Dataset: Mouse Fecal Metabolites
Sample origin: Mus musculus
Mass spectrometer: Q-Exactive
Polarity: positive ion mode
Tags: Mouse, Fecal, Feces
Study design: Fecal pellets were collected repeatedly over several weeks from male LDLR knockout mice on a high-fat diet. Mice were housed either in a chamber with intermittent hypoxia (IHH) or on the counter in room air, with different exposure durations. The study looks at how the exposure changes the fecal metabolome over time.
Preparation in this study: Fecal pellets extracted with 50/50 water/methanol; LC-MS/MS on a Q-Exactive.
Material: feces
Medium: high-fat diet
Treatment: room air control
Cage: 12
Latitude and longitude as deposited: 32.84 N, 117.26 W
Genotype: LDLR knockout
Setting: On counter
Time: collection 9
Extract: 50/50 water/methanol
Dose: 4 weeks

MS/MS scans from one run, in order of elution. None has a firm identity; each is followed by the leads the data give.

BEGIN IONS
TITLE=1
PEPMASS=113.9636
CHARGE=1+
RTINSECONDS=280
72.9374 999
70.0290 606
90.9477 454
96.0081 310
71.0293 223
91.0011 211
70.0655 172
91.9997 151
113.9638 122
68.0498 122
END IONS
Likely iron adduct ion: FeC2H4NO+. Estimated probability 0.97.

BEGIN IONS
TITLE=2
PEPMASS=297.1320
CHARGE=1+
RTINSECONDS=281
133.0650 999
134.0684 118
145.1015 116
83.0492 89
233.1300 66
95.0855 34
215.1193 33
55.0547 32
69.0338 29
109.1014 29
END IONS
Likely formula C15H20O6 ([M+H]+, ion C15H21O6+). Estimated probability 0.88.
Peak assignments: m/z 83.0492 C5H7O+; m/z 133.0650 C9H9O+; m/z 145.1015 C11H13+

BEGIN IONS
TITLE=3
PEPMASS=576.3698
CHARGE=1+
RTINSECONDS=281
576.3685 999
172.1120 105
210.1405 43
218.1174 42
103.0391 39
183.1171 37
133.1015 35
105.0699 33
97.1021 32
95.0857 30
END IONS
Low-mass fragments fit 172.1120 C12H14N+, 133.1015 C10H13+, 105.0699 C8H9+, 103.0391 C4H7O3+, 97.1021 C7H13+, 95.0857 C7H11+.

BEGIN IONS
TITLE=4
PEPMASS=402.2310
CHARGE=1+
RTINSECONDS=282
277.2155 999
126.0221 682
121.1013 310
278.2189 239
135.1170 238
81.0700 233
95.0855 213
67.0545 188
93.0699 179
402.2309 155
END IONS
Tentatively the lipid FA 18:3;O amide of taurine (C20H35NO5S, [M+H]+). Estimated probability 0.62.
Peak assignments: m/z 67.0545 C5H7+; m/z 81.0700 C6H9+; m/z 93.0699 C7H9+; m/z 95.0855 C7H11+; m/z 121.1013 C9H13+; m/z 126.0221 C2H8NO3S+; m/z 135.1170 C10H15+; m/z 277.2155 C18H29O2+; m/z 402.2309 precursor

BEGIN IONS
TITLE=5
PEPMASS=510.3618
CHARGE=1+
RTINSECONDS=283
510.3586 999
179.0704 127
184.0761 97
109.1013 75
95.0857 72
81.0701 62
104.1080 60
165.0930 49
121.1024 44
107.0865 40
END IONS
Low-mass fragments fit 109.1013 C8H13+, 107.0865 C8H11+, 104.1080 C5H14NO+, 95.0857 C7H11+, 81.0701 C6H9+.

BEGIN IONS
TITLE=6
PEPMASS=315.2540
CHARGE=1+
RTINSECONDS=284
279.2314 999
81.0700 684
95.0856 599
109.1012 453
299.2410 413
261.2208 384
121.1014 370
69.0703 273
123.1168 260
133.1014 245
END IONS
Likely formula C18H34O4 ([M+H]+, ion C18H35O4+). Estimated probability 0.78.
Peak assignments: m/z 69.0703 C5H9+; m/z 81.0700 C6H9+; m/z 95.0856 C7H11+; m/z 109.1012 C8H13+; m/z 121.1014 C9H13+; m/z 123.1168 C9H15+; m/z 133.1014 C10H13+; m/z 261.2208 C18H29O+ (loss of 3 H2O); m/z 279.2314 C18H31O2+ (loss of 2 H2O)
Candidates for C18H34O4 [M+H]+, with the chance of each: 18-hydroxy-(9,10)-epoxy-octadecanoate, O=C(O)CCCCCCCC1OC1CCCCCCCCO: 10%; something else: 90%

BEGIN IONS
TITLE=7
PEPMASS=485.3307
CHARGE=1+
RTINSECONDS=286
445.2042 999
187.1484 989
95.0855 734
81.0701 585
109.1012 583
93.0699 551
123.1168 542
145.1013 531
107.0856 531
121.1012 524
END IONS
Low-mass fragments fit 145.1013 C11H13+, 123.1168 C9H15+, 121.1012 C9H13+, 109.1012 C8H13+, 107.0856 C8H11+, 95.0855 C7H11+, 93.0699 C7H9+, 81.0701 C6H9+.

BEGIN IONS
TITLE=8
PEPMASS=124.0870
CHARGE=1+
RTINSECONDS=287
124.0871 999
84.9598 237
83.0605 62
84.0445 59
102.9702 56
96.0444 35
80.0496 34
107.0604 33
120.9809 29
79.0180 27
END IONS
Ion formula C6H10N3+; adduct and structure open. A better scan would help confirm this.

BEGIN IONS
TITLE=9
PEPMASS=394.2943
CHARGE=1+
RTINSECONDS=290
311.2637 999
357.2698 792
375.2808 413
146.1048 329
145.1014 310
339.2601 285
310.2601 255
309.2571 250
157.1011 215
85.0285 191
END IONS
Ion formula C23H40NO4+; adduct and structure open. A better scan would help confirm this.

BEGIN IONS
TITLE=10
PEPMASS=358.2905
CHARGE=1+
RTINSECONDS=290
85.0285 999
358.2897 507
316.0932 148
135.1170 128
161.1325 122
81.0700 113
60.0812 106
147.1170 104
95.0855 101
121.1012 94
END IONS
Low-mass fragments fit 147.1170 C11H15+, 135.1170 C10H15+, 121.1012 C9H13+, 95.0855 C7H11+, 85.0285 C4H5O2+, 81.0700 C6H9+, 60.0812 C3H10N+.

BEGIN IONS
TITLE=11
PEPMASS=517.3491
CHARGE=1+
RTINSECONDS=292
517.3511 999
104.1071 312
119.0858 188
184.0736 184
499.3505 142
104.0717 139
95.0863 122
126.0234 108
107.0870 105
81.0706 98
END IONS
Low-mass fragments fit 119.0858 C9H11+, 104.1071 C5H14NO+, 104.0717 C4H10NO2+, 95.0863 C7H11+, 81.0706 C6H9+.

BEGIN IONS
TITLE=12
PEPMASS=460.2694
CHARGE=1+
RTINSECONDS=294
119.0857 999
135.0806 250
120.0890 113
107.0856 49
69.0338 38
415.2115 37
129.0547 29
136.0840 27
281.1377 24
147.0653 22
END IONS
Low-mass fragments fit 119.0857 C9H11+. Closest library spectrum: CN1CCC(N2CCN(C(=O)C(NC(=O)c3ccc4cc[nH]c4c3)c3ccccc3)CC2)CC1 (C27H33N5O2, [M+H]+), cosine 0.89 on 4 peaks; too weak to name it.

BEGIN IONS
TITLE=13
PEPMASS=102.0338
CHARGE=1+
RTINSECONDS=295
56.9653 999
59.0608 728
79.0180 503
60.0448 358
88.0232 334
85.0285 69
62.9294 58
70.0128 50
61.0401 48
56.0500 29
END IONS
Unassigned.

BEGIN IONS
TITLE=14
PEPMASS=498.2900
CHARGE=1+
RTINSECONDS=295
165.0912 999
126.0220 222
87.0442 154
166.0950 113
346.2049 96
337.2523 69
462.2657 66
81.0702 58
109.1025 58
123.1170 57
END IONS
Likely formula C26H43NO6S ([M+H]+, ion C26H44NO6S+). Class: Prenol lipids. Estimated probability 0.84.
Peak assignments: m/z 81.0702 C6H9+; m/z 87.0442 C4H7O2+; m/z 123.1170 C9H15+; m/z 126.0220 C2H8NO3S+; m/z 165.0912 C10H13O2+; m/z 337.2523 C24H33O+; m/z 346.2049 C17H32NO4S+; m/z 462.2657 C26H40NO4S+ (loss of 2 H2O)
Candidates for C26H43NO6S [M+H]+, with the chance of each: Cc1c(C)c2c(c(C)c1O)CCC(C)(CCCC(C)CCCC(C)C(=O)NCCS(=O)(=O)O)O2 (in silico): 15%; something else: 85%

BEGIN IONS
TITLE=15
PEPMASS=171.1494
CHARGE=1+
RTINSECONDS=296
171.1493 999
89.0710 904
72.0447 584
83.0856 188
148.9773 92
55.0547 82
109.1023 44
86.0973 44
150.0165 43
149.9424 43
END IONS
Tentatively 3-Cyclohexyl-1,1-dimethylurea, CN(C)C(=O)NC1CCCCC1 (C9H18N2O, [M+H]+). Estimated probability 0.62.
Peak assignments: m/z 55.0547 C4H7+; m/z 72.0447 C3H6NO+ (loss of C6H13N); m/z 83.0856 C6H11+ (loss of C3H8N2O); m/z 86.0973 C5H12N+ (loss of C4H7NO); m/z 89.0710 C3H9N2O+ (loss of C6H10); m/z 171.1493 precursor
Candidates for C9H18N2O [M+H]+, with the chance of each: 3-Cyclohexyl-1,1-dimethylurea, CN(C)C(=O)NC1CCCCC1: 62%; something else: 38%

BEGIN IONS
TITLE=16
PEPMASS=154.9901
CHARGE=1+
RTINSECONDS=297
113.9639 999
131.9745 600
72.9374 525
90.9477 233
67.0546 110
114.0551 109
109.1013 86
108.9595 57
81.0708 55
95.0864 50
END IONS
Reads as inorganic or metal-containing ion. Estimated probability 0.80.

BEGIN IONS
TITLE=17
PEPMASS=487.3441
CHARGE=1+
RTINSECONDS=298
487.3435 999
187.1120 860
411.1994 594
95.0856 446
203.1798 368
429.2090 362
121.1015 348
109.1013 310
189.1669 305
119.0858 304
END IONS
Ion formula probably C30H47O5+.

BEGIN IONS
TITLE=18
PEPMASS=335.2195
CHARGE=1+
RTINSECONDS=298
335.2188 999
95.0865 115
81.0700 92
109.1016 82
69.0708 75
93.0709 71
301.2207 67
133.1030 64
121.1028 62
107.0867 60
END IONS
Likely formula C18H32O4 ([M+Na]+, ion C18H32NaO4+).

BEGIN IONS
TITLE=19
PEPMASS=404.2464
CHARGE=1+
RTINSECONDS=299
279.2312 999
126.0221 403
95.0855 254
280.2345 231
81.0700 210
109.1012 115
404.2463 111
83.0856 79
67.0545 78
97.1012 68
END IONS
Ion formula probably C20H38NO5S+. Estimated probability 0.68.
Peak assignments: m/z 67.0545 C5H7+; m/z 81.0700 C6H9+; m/z 83.0856 C6H11+; m/z 95.0855 C7H11+; m/z 97.1012 C7H13+; m/z 109.1012 C8H13+; m/z 126.0221 C2H8NO3S+; m/z 279.2312 C18H31O2+; m/z 404.2463 precursor

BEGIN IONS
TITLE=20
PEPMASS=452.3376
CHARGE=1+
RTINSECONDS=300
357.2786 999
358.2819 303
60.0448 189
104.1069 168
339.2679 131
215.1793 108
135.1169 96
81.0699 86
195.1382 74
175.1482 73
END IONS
Tentatively CC(=O)OC1CCC2(C)C(CCC3C2CC(O)C2(C)C(C(C)CCC(=O)O)CCC32)C1 or a related isomer (C26H42O5, [M+NH4]+). Class: Steroids and steroid derivatives. Estimated probability 0.51.
Peak assignments: m/z 81.0699 C6H9+; m/z 135.1169 C10H15+; m/z 175.1482 C13H19+; m/z 195.1382 C12H19O2+; m/z 215.1793 C16H23+; m/z 339.2679 C24H35O+; m/z 357.2786 C24H37O2+ (loss of C2H9NO3)
Candidates for C26H42O5 [M+NH4]+, with the chance of each: CC(=O)OC1CC2CC(O)CCC2(C)C2CCC3(C)C(C(C)CCC(=O)O)CCC3C12: 11%; CC(=O)OC1CCC2(C)C(CCC3C2CC(O)C2(C)C(C(C)CCC(=O)O)CCC32)C1: 10%; CC(=O)OC1CCC2(C)C(C1)CC(O)C1C2CCC2(C)C(C(C)CCC(=O)O)CCC12: 9%; CC(=O)OC1CC2C(CCC3CC(O)CCC32C)C2CCC(C(C)CCC(=O)O)C12C: 5%; something else: 65%

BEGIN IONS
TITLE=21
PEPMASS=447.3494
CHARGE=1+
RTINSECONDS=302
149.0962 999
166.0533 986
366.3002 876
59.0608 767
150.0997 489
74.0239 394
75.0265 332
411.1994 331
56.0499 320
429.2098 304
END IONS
Ion formula probably C28H47O4+. A better scan would help confirm this. Some main peaks are unassigned, so the spectrum may be mixed.

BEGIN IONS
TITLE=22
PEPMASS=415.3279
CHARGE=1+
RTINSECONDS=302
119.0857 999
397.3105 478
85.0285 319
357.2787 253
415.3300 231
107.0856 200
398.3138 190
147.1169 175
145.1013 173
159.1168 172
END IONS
Low-mass fragments fit 159.1168 C12H15+, 147.1169 C11H15+, 145.1013 C11H13+, 119.0857 C9H11+, 107.0856 C8H11+, 85.0285 C4H5O2+.

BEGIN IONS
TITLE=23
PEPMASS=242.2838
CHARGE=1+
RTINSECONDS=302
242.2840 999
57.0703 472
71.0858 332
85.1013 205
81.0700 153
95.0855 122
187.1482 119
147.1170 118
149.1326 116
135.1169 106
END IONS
Ion formula C16H36N+; adduct and structure open. A better scan would help confirm this.

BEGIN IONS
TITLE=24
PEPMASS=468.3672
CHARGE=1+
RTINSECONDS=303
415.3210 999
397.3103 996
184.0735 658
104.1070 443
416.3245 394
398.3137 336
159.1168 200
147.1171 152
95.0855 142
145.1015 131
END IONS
Low-mass fragments fit 159.1168 C12H15+, 147.1171 C11H15+, 145.1015 C11H13+, 104.1070 C5H14NO+, 95.0855 C7H11+.

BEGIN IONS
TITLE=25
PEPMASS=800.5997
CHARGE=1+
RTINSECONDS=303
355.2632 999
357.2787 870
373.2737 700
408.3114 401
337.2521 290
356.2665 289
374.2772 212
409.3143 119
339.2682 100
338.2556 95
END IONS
Ion formula probably C48H82NO8+. This ion alone may not settle the call. Estimated probability 0.64.
Peak assignments: m/z 337.2521 C24H33O+; m/z 339.2682 C24H35O+; m/z 355.2632 C24H35O2+; m/z 357.2787 C24H37O2+; m/z 373.2737 C24H37O3+; m/z 408.3114 C24H42NO4+

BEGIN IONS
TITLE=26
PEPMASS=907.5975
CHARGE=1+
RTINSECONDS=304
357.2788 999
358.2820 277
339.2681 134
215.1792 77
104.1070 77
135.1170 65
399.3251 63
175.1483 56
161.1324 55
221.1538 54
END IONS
Low-mass fragments fit 161.1324 C12H17+, 135.1170 C10H15+, 104.1070 C5H14NO+.

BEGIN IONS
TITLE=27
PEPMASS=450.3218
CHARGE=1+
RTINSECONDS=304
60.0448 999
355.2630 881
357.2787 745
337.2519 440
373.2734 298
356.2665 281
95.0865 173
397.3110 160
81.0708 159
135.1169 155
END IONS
Ion formula probably C26H44NO5+. Class: Steroids and steroid derivatives. Estimated probability 0.90.
Peak assignments: m/z 81.0708 C6H9+; m/z 95.0865 C7H11+; m/z 135.1169 C10H15+; m/z 337.2519 C24H33O+; m/z 355.2630 C24H35O2+ (loss of C2H9NO3); m/z 357.2787 C24H37O2+ (loss of C2H7NO3); m/z 373.2734 C24H37O3+ (loss of C2H7NO2)

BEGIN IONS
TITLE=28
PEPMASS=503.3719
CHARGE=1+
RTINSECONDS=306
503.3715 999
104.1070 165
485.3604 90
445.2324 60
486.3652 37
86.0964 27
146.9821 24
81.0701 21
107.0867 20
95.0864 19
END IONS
Mass differences fit H2O to 485.3604. Low-mass fragments fit 104.1070 C5H14NO+, 95.0864 C7H11+, 86.0964 C5H12N+, 81.0701 C6H9+.

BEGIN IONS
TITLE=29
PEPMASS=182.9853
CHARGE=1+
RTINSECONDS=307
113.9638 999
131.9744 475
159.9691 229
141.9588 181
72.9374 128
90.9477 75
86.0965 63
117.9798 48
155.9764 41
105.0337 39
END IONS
Reads as inorganic or metal-containing ion. Estimated probability 0.80.

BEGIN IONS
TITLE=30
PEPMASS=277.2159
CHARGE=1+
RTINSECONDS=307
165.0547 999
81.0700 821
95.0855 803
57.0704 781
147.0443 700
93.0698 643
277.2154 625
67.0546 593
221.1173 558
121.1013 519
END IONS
Ion formula C18H29O2+; adduct and structure open. Estimated probability 1.00.
Peak assignments: m/z 57.0704 C4H9+; m/z 67.0546 C5H7+; m/z 81.0700 C6H9+; m/z 93.0698 C7H9+; m/z 95.0855 C7H11+; m/z 121.1013 C9H13+; m/z 277.2154 precursor

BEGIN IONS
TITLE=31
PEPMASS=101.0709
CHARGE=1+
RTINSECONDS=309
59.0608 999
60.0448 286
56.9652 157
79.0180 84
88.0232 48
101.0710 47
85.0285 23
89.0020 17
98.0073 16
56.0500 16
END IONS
Likely formula C4H8N2O ([M+H]+, ion C4H9N2O+). Estimated probability 0.79.
Peak assignments: m/z 59.0608 C2H7N2+ (loss of C2H2O); m/z 60.0448 C2H6NO+ (loss of C2H3N); m/z 101.0710 precursor
Candidates for C4H8N2O [M+H]+, with the chance of each: N-(1-aminoethenyl)acetamide, C=C(N)NC(C)=O: 19%; N-(methyliminomethyl)acetamide, CN=CNC(C)=O: 7%; something else: 74%

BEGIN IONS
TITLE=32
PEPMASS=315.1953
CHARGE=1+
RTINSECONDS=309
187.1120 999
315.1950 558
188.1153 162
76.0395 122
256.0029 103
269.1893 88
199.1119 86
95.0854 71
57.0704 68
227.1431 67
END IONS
Tentatively CC(C)c1ccc2c(c1)C(=O)CC1C(C)(C(=O)O)CCCC21C (C20H26O3, [M+H]+). Class: Prenol lipids. Estimated probability 0.52.
Peak assignments: m/z 57.0704 C4H9+; m/z 95.0854 C7H11+; m/z 187.1120 C13H15O+; m/z 199.1119 C14H15O+; m/z 227.1431 C16H19O+ (loss of C4H8O2); m/z 269.1893 C19H25O+ (loss of CH2O2); m/z 315.1950 precursor
Candidates for C20H26O3 [M+H]+, with the chance of each: CC(C)c1ccc2c(c1)C(=O)CC1C(C)(C(=O)O)CCCC21C: 52%; CC(C)c1ccc2c(c1)C(=O)CC1C(C)(OC=O)CCCC21C: 8%; CC(C)c1ccc2c(c1)C(=O)CC1(C)C(C(=O)O)CCCC21C: 5%; something else: 35%

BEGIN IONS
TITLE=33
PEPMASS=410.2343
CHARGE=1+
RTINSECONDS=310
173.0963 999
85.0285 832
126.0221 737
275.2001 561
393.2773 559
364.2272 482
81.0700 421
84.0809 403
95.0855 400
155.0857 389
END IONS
Ion formula probably C25H32NO4+. A better scan would help confirm this. Estimated probability 0.84.
Peak assignments: m/z 81.0700 C6H9+; m/z 84.0809 C5H10N+; m/z 85.0285 C4H5O2+; m/z 95.0855 C7H11+; m/z 155.0857 C12H11+; m/z 173.0963 C12H13O+; m/z 275.2001 C18H27O2+; m/z 364.2272 C24H30NO2+ (loss of CH2O2)

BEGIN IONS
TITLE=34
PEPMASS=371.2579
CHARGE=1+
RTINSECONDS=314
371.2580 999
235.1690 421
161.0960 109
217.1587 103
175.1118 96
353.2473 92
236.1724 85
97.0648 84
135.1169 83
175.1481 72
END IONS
[M+H]+ of C24H34O3, probably 3-oxochola-4,6-dien-24-oate, CC(CCC(=O)O)C1CCC2C3C=CC4=CC(=O)CCC4(C)C3CCC12C. Class: Steroids and steroid derivatives. Estimated probability 0.86.
Peak assignments: m/z 97.0648 C6H9O+; m/z 135.1169 C10H15+; m/z 161.0960 C11H13O+; m/z 175.1118 C12H15O+; m/z 175.1481 C13H19+; m/z 217.1587 C15H21O+; m/z 235.1690 C15H23O2+; m/z 353.2473 C24H33O2+ (loss of H2O); m/z 371.2580 precursor
Candidates for C24H34O3 [M+H]+, with the chance of each: 3-oxochola-4,6-dien-24-oate, CC(CCC(=O)O)C1CCC2C3C=CC4=CC(=O)CCC4(C)C3CCC12C: 86%; C=CCC1CC2=CC(=O)CCC2(C)C2CCC3(C)C(CC(=O)O)CCC3C12: 3%; something else: 11%
